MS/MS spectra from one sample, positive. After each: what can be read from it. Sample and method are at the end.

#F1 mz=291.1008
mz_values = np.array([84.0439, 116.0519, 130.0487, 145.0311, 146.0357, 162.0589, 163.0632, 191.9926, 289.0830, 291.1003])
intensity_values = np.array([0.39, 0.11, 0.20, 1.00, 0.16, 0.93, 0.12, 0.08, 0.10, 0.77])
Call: Mass differences fit C5H7NO3 to 162.0589. [M+H]+ of C11H18N2O5S; best candidate, uncertain: CC=CSCC(NC(=O)CCC(N)C(=O)O)C(=O)O. Retention time: 1.7 min.
Possible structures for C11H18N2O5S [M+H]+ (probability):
- CC=CSCC(NC(=O)CCC(N)C(=O)O)C(=O)O: 53%
- CC=CN(C(=O)CCC(N)C(=O)O)C(CS)C(=O)O: 6%
- something else: 41%

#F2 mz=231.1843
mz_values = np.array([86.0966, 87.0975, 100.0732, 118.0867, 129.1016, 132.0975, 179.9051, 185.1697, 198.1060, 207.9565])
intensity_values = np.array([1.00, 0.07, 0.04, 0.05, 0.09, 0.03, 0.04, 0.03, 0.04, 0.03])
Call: Fragments with one fitting formula: 86.0966 C5H12N+. Possible markers: 86.0966 (leucine or isoleucine immonium). Formula candidates: C15H23N2+ 0.14. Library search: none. Retention time: 1.8 min.

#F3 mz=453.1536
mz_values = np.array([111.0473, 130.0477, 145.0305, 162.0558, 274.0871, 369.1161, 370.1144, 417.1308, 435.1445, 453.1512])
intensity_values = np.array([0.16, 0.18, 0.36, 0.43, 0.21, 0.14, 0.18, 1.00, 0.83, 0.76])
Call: Mass differences fit 2 H2O to 417.1308. Formula candidates: C22H25F3N2O3P+ 0.08. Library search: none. Retention time: 1.9 min.

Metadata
Organism or sample type: Homo sapiens
Acquired on: maXis
Study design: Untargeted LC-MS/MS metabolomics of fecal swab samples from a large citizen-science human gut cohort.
Material: feces
Extract: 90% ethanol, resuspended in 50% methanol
Clinical group: unhealthy (not otherwise specified)
Project: AmericanGut3K dataset
